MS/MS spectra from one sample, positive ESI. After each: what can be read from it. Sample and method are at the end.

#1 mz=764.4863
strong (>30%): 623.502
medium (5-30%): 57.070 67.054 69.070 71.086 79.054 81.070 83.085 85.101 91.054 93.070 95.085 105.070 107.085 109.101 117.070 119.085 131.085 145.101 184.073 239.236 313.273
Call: Low-mass fragments fit 145.101 C11H13+, 131.085 C10H11+, 119.085 C9H11+, 117.070 C9H9+, 109.101 C8H13+, 107.085 C8H11+, 105.070 C8H9+, 95.085 C7H11+, 93.070 C7H9+, 91.054 C7H7+, 85.101 C6H13+, 83.085 C6H11+, 81.070 C6H9+, 79.054 C6H7+, 71.086 C5H11+, 69.070 C5H9+, 67.054 C5H7+, 57.070 C4H9+. No formula scored well. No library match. The spectrum may be mixed. Elutes at 17.1 min. CE 27.5.

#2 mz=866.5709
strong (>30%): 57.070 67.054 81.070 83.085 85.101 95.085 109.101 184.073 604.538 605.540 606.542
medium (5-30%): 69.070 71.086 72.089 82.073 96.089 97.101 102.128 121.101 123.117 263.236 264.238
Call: Low-mass fragments fit 123.117 C9H15+, 121.101 C9H13+, 109.101 C8H13+, 102.128 C6H16N+, 97.101 C7H13+, 95.085 C7H11+, 85.101 C6H13+, 83.085 C6H11+, 81.070 C6H9+, 71.086 C5H11+, 69.070 C5H9+, 67.054 C5H7+, 57.070 C4H9+. No formula scored well. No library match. Elutes at 17.0 min. CE 27.5.

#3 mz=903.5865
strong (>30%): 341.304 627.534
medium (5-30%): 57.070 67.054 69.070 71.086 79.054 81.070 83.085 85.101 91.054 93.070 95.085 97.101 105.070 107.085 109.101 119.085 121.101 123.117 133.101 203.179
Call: Low-mass fragments fit 133.101 C10H13+, 123.117 C9H15+, 121.101 C9H13+, 119.085 C9H11+, 109.101 C8H13+, 107.085 C8H11+, 105.070 C8H9+, 97.101 C7H13+, 95.085 C7H11+, 93.070 C7H9+, 91.054 C7H7+, 85.101 C6H13+, 83.085 C6H11+, 81.070 C6H9+, 79.054 C6H7+, 71.086 C5H11+, 69.070 C5H9+, 67.054 C5H7+, 57.070 C4H9+. No formula scored well. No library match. Elutes at 17.0 min. CE 27.5.

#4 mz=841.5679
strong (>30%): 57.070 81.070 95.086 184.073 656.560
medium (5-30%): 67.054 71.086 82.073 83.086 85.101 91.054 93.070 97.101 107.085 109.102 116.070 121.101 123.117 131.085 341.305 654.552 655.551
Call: Low-mass fragments fit 131.085 C10H11+, 123.117 C9H15+, 121.101 C9H13+, 116.070 C5H10NO2+, 107.085 C8H11+, 97.101 C7H13+, 95.086 C7H11+, 93.070 C7H9+, 91.054 C7H7+, 85.101 C6H13+, 83.086 C6H11+, 81.070 C6H9+, 71.086 C5H11+, 67.054 C5H7+, 57.070 C4H9+. No formula scored well. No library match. Elutes at 17.1 min. CE 27.5.

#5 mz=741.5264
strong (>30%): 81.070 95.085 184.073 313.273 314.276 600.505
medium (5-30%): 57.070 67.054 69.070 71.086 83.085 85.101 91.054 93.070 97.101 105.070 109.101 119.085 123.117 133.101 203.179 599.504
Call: Composition C41H75NO8P+; not identified further. Class: Glycerophospholipids. The selected precursor is its M+1 isotope peak. Elutes at 17.2 min. CE 27.5.

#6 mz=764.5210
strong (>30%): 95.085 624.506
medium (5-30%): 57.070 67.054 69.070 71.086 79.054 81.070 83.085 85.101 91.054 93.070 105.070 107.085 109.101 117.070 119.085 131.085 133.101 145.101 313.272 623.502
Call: Composition C43H75NO8P+; not identified further. Class: Glycerophospholipids. Elutes at 16.9 min. CE 27.5.
Assigned peaks: m/z 57.070 C4H9+; m/z 67.054 C5H7+; m/z 69.070 C5H9+; m/z 71.086 C5H11+; m/z 79.054 C6H7+; m/z 81.070 C6H9+; m/z 83.085 C6H11+; m/z 85.101 C6H13+; m/z 91.054 C7H7+; m/z 93.070 C7H9+; m/z 95.085 C7H11+; m/z 105.070 C8H9+; m/z 107.085 C8H11+; m/z 109.101 C8H13+; m/z 117.070 C9H9+; m/z 119.085 C9H11+; m/z 131.085 C10H11+; m/z 133.101 C10H13+; m/z 145.101 C11H13+; m/z 623.502 C41H67O4+

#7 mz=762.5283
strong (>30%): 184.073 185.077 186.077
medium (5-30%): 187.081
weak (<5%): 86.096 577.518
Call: Ion C40H77NO10P+, likely [M+H]+ of C40H76NO10P; structure open. Class: Glycerophospholipids. The spectrum may be mixed. Elutes at 17.1 min. CE 27.5.
Assigned peaks: m/z 86.096 C5H12N+

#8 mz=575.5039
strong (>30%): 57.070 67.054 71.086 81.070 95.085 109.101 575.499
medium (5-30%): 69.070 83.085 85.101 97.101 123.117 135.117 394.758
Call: Ion C37H67O4+, likely [M+H-H2O]+ of C37H68O5; structure open. Elutes at 17.1 min. CE 27.5.
Assigned peaks: m/z 57.070 C4H9+; m/z 67.054 C5H7+; m/z 69.070 C5H9+; m/z 71.086 C5H11+; m/z 81.070 C6H9+; m/z 83.085 C6H11+; m/z 85.101 C6H13+; m/z 95.085 C7H11+; m/z 97.101 C7H13+; m/z 109.101 C8H13+; m/z 123.117 C9H15+; m/z 135.117 C10H15+; m/z 575.499 C37H67O4+ precursor

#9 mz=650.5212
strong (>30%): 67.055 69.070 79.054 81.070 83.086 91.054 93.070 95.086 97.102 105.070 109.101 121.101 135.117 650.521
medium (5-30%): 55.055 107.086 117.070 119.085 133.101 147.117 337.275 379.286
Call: Tentative composition C43H69O4+. Elutes at 17.0 min. CE 27.5.

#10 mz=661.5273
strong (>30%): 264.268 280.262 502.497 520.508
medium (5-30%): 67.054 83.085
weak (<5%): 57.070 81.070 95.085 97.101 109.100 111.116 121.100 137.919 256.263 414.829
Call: Probably PE-Cer 34:1;O2, C36H73N2O6P, as [M+H]+. Elutes at 17.0 min. CE 27.5.
Assigned peaks: m/z 67.054 C5H7+; m/z 83.085 C6H11+; m/z 264.268 C18H34N+; m/z 280.262 C18H34NO+; m/z 502.497 C34H64NO+; m/z 520.508 C34H66NO2+

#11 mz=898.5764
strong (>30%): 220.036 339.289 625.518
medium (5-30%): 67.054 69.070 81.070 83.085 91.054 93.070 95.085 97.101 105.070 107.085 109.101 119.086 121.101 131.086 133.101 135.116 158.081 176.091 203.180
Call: Low-mass fragments fit 158.081 C7H12NO3+, 135.116 C10H15+, 133.101 C10H13+, 131.086 C10H11+, 121.101 C9H13+, 119.086 C9H11+, 109.101 C8H13+, 107.085 C8H11+, 105.070 C8H9+, 97.101 C7H13+, 95.085 C7H11+, 93.070 C7H9+, 91.054 C7H7+, 83.085 C6H11+, 81.070 C6H9+, 69.070 C5H9+, 67.054 C5H7+. No formula scored well. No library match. Elutes at 16.8 min. CE 27.5.

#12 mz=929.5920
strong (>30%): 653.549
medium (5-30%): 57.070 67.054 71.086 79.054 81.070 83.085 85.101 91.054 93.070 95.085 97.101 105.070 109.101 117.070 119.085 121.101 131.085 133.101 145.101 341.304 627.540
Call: Low-mass fragments fit 145.101 C11H13+, 133.101 C10H13+, 131.085 C10H11+, 121.101 C9H13+, 119.085 C9H11+, 117.070 C9H9+, 109.101 C8H13+, 105.070 C8H9+, 97.101 C7H13+, 95.085 C7H11+, 93.070 C7H9+, 91.054 C7H7+, 85.101 C6H13+, 83.085 C6H11+, 81.070 C6H9+, 79.054 C6H7+, 71.086 C5H11+, 67.054 C5H7+, 57.070 C4H9+. No formula scored well. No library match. Elutes at 16.8 min. CE 27.5.

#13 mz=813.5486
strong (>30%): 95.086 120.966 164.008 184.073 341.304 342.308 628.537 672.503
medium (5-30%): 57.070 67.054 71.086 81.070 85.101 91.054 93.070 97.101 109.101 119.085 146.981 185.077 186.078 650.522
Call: Low-mass fragments fit 119.085 C9H11+, 109.101 C8H13+, 97.101 C7H13+, 95.086 C7H11+, 93.070 C7H9+, 91.054 C7H7+, 85.101 C6H13+, 81.070 C6H9+, 71.086 C5H11+, 67.054 C5H7+, 57.070 C4H9+. No formula scored well. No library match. Elutes at 16.9 min. CE 27.5.

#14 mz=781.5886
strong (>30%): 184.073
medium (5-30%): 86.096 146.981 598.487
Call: Tentative composition C45H83NO7P+. The spectrum may be mixed. Elutes at 17.0 min. CE 27.5.

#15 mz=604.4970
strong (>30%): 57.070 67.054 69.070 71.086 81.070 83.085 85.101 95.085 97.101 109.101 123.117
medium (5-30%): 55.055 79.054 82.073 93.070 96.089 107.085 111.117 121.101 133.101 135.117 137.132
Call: Low-mass fragments fit 137.132 C10H17+, 135.117 C10H15+, 133.101 C10H13+, 123.117 C9H15+, 121.101 C9H13+, 111.117 C8H15+, 109.101 C8H13+, 107.085 C8H11+, 97.101 C7H13+, 95.085 C7H11+, 93.070 C7H9+, 85.101 C6H13+, 83.085 C6H11+, 81.070 C6H9+, 79.054 C6H7+, 71.086 C5H11+, 69.070 C5H9+, 67.054 C5H7+, 57.070 C4H9+, 55.055 C4H7+. Ranked ion formulas (unconfirmed): C34H70NO5S+ (score 0.45, explains 93%). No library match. The spectrum may be mixed. Elutes at 17.1 min. CE 27.5.

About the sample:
Acquired on: Thermo Q Exactive Orbitrap
Run type: pooled QC
Method: positive mode
Sample: material: Heart; chromatography: Reversed phase; Imtakt Cadenza CD-C18 (150 x 2.1mm, 3um); genotype: CHCHD10 S55L Het; sample source: Heart
Title: Effect of high fat diet on heart lipidome in CHCHD10 mutant mice
